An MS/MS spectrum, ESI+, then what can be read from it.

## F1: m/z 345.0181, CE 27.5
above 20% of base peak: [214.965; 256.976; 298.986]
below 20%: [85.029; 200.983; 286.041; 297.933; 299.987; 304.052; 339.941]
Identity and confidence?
Reads as inorganic or metal-containing ion.

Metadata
Source given for the study: Cheniella glauca
MS platform: Q Exactive
Title: Reference metabolome of Cheniella glauca, several tissues, redundant spectra removed
